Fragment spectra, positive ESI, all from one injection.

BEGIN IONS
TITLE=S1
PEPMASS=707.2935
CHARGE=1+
90.9849 3
96.0809 3
136.0752 6 C8H10NO+
166.0857 4
204.0659 29 C11H10NO3+
207.0627 3
255.1125 5 C15H15N2O2+
259.1077 28 C14H15N2O3+
273.1245 6 C15H17N2O3+
283.7727 3
301.1179 85 C16H17N2O4+
315.1357 3
333.1445 100 C17H21N2O5+
351.1555 11 C17H23N2O6+
355.1285 4 C19H19N2O5+
472.1498 4 C26H22N3O6+
492.1762 3
518.1968 3
550.2164 20
551.2251 6 C26H35N2O11+
689.2746 3
END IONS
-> Ion formula probably C36H43N4O11+. This scan alone may not settle the call. Estimated probability 0.76. Retention time: 3.0 min.

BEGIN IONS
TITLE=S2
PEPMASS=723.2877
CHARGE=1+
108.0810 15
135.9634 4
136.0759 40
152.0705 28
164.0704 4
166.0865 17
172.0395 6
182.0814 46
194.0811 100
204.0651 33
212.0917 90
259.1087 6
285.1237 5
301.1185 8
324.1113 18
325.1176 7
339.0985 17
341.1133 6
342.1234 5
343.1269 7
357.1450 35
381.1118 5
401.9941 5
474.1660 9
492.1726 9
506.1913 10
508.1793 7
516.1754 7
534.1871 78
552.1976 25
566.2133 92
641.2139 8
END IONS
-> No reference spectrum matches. No confident formula. Low-mass fragments fit 152.0705 C8H10NO2+, 136.0759 C8H10NO+, 108.0810 C7H10N+. Commonly read as 136.0759 (tyrosine immonium), though other structures fit. Retention time: 3.1 min.

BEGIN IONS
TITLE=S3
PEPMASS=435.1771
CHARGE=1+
94.0649 28 C6H8N+
107.0730 6
108.0808 20 C7H10N+
122.0604 16 C7H8NO+
136.0757 50 C8H10NO+
158.0965 35 C11H12N+
164.0707 6 C9H10NO2+
186.0920 23 C12H12NO+
192.0654 35 C10H10NO3+
218.0452 7 C11H8NO4+
220.0603 6 C11H10NO4+
242.1042 6
250.0707 13 C12H12NO5+
252.0863 42 C12H14NO5+
259.1069 6 C14H15N2O3+
265.0980 16
282.0990 5
283.1077 13 C16H15N2O3+
285.1225 6 C16H17N2O3+
293.0918 16
297.1223 6 C17H17N2O3+
299.1387 14 C17H19N2O3+
310.0943 5
311.1019 34
315.1332 14 C17H19N2O4+
325.1181 77 C18H17N2O4+
327.1356 17
339.0970 30 C18H15N2O5+ (C3H12O3 lost)
343.1295 58 C18H19N2O5+ (C3H8O3 lost)
353.1141 41 C19H17N2O5+ (C2H10O3 lost)
357.1448 45 C19H21N2O5+ (C2H6O3 lost)
371.1244 100 C19H19N2O6+ (C2H8O2 lost)
375.1551 26 C19H23N2O6+ (C2H4O2 lost)
385.1394 37 C20H21N2O6+ (CH6O2 lost)
389.1356 17 C19H21N2O7+ (C2H6O lost)
403.1502 85 C20H23N2O7+ (CH4O lost)
END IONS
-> Ion formula probably C21H27N2O8+. Estimated probability 0.51. Retention time: 3.1 min.

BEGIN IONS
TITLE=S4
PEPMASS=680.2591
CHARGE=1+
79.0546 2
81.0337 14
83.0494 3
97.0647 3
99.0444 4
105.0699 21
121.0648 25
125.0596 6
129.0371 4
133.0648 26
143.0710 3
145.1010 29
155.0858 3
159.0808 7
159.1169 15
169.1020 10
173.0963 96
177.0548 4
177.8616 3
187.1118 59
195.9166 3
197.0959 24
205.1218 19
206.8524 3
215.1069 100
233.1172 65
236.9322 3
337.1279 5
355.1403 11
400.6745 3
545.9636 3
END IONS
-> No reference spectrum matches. Formula candidates: C25H46NO20+ 0.39. Low-mass fragments fit 169.1020 C13H13+, 159.1169 C12H15+, 145.1010 C11H13+, 125.0596 C7H9O2+, 121.0648 C8H9O+, 105.0699 C8H9+, 81.0337 C5H5O+. Retention time: 3.3 min.

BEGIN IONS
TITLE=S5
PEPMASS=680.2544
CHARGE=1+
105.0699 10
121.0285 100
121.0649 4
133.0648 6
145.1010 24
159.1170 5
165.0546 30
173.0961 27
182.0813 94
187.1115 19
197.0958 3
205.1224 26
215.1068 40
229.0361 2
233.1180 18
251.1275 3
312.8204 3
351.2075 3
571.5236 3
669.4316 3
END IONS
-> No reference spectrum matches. Formula candidates: C32H42NO15+ 0.52. The first would be C32H38O15 as [M+NH4]+. Under C32H42NO15+: assigned ions: 233.1180 C14H17O3+, 215.1068 C14H15O2+, 205.1224 C13H17O2+, 187.1115 C13H15O+, 182.0813 C9H12NO3+, 173.0961 C12H13O+, 165.0546 C9H9O3+, 159.1170 C12H15+, 145.1010 C11H13+, 133.0648 C9H9O+, 121.0285 C7H5O2+, 105.0699 C8H9+. Retention time: 3.3 min.

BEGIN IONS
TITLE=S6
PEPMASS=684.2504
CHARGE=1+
95.0488 4
97.0652 4 C6H9O+
105.0700 15 C8H9+
107.0493 3
121.0648 25 C8H9O+
125.0595 3
133.0648 19 C9H9O+
145.1012 37 C11H13+
159.0805 6 C11H11O+
159.1169 12 C12H15+
169.1010 4 C13H13+
173.0960 88 C12H13O+
179.0854 4
187.1120 40 C13H15O+
197.0963 16 C14H13O+
205.1220 34 C13H17O2+
215.1069 100 C14H15O2+
233.1174 64 C14H17O3+
337.1292 12 C17H21O7+
355.1365 3
END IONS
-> Ion formula probably C31H42NO16+. Estimated probability 0.66. Retention time: 3.3 min.

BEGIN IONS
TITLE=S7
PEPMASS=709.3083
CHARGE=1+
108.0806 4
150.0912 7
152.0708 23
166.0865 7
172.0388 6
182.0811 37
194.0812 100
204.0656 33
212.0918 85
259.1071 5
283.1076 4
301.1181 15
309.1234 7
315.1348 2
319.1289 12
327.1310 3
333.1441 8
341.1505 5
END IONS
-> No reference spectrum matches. No confident formula. Low-mass fragments fit 152.0708 C8H10NO2+, 150.0912 C9H12NO+. Retention time: 3.4 min.

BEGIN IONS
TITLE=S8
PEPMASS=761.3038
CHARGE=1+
101.8808 5
160.1629 5
367.1880 7 C21H28NaO4+
372.4076 7
543.2197 8 C27H36NaO10+
558.2419 21 C28H39NaO10+•
572.1325 24 C22H29NaO16+•
590.1454 9
604.1556 9
613.2961 53 C32H46NaO10+
657.2891 45
717.3059 47
761.2999 100 C36H50NaO16+ precursor
END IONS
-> Ion formula probably C36H50NaO16+. This scan alone may not settle the call. Estimated probability 0.75. Retention time: 3.4 min.

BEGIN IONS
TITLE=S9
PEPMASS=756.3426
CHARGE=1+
93.0701 10 C7H9+
97.0654 6 C6H9O+
105.0703 19 C8H9+
111.9650 5
121.0653 31 C8H9O+
125.0606 9 C7H9O2+
133.0647 12 C9H9O+
143.0869 6
145.1013 44 C11H13+
159.1172 9 C12H15+
169.1008 8 C13H13+
173.0961 96 C12H13O+
184.0739 23 C9H12O4+•
187.1113 46 C13H15O+
197.0966 11 C14H13O+
205.1225 50 C13H17O2+
215.1070 100 C14H15O2+
223.1321 8 C13H19O3+
233.1174 77 C14H17O3+
337.1291 7 C17H21O7+
337.3252 5
355.1418 8
409.1385 6
499.1732 8
690.2536 6
END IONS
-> Ion formula probably C36H54NO16+. Estimated probability 0.57. Retention time: 3.4 min.

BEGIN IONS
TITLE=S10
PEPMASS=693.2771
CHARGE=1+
108.0813 3
136.0758 10 C8H10NO+
154.0492 6 C7H8NO3+
158.0609 3
164.0707 3
214.0736 3
218.0814 52 C12H12NO3+
236.0915 17 C12H14NO4+
241.0973 7 C14H13N2O2+
246.0775 4
250.1073 100 C13H16NO4+
259.1076 3
287.1023 36 C15H15N2O4+
305.1132 47 C15H17N2O5+
311.1404 3
321.1230 2
339.1343 32 C19H19N2O4+
351.0984 8 C19H15N2O5+
357.1450 15 C19H21N2O5+
371.1598 12 C20H23N2O5+
476.1823 2
478.2089 2
504.1766 26 C27H26N3O7+
506.1932 7 C27H28N3O7+
536.2028 25 C28H30N3O8+
550.1336 2
567.2862 2
END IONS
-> Ion formula probably C35H41N4O11+. This ion alone may not settle the call. Estimated probability 0.87. Retention time: 3.4 min.

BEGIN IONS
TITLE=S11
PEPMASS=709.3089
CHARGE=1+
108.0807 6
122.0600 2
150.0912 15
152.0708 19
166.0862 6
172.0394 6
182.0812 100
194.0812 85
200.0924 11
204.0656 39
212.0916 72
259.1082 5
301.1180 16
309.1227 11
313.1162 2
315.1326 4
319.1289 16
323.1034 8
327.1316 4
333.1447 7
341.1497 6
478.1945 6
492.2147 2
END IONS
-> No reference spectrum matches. No confident formula. Low-mass fragments fit 152.0708 C8H10NO2+, 150.0912 C9H12NO+, 108.0807 C7H10N+. Retention time: 3.5 min.

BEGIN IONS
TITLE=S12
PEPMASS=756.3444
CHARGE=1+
99.0443 3
105.0699 22 C8H9+
121.0647 9 C8H9O+
125.0602 3
131.0854 3
133.0649 9 C9H9O+
133.1012 5 C10H13+
143.0708 2
143.0860 2
145.1012 45 C11H13+
149.0961 3
159.0810 3
159.1169 19 C12H15+
161.0962 8 C11H13O+
169.1010 5 C13H13+
173.0962 39 C12H13O+
187.1118 36 C13H15O+
189.1279 4 C13H17O+
191.1068 2
193.1228 3
197.0960 8 C14H13O+
205.1225 85 C13H17O2+
215.1069 100 C14H15O2+
223.1329 10 C13H19O3+
233.1174 42 C14H17O3+
251.1281 4
319.1176 3
337.1282 10 C17H21O7+
355.1397 5 C17H23O8+
481.1660 2
499.1821 6 C23H31O12+
END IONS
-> Ion formula probably C36H54NO16+. Estimated probability 0.57. Retention time: 3.5 min.

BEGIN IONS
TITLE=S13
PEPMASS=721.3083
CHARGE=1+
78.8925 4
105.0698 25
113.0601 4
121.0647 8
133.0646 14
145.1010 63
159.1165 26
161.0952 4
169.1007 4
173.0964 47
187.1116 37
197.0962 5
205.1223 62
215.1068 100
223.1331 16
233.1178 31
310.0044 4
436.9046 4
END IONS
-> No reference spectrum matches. Formula candidates: C36H49O15+ 0.69. The first would be C36H48O15 as [M+H]+. Under C36H49O15+: main product ions: 233.1178 C14H17O3+, 223.1331 C13H19O3+, 215.1068 C14H15O2+, 205.1223 C13H17O2+, 197.0962 C14H13O+, 187.1116 C13H15O+, 173.0964 C12H13O+, 169.1007 C13H13+, 161.0952 C11H13O+, 159.1165 C12H15+, 145.1010 C11H13+, 133.0646 C9H9O+, 121.0647 C8H9O+, 113.0601 C6H9O2+, 105.0698 C8H9+. Retention time: 3.5 min.

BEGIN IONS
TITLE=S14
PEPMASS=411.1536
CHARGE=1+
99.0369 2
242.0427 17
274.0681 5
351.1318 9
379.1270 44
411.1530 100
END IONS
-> Likely metal adduct ion. Estimated probability 0.59. Retention time: 3.5 min.

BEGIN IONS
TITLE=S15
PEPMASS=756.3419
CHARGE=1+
105.0700 25 C8H9+
133.0647 4
145.1013 44 C11H13+
159.1169 21 C12H15+
173.0965 31 C12H13O+
182.0806 7 C9H12NO3+
184.0731 18 C9H12O4+•
187.1117 31 C13H15O+
197.0945 4
205.1224 96 C13H17O2+
215.1069 100 C14H15O2+
233.1171 46 C14H17O3+
337.1285 8 C17H21O7+
355.1411 4
396.9703 4
625.0658 4
END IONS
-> Ion formula probably C36H54NO16+. Estimated probability 0.57. Retention time: 3.5 min.

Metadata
Organism: Cucumis melo (melon)
MS platform: Q Exactive
Run details: time: 5 days; material: leaves; treatment: Pseudomonas chlororaphis 1606 alone
Dataset: bacterized leaves
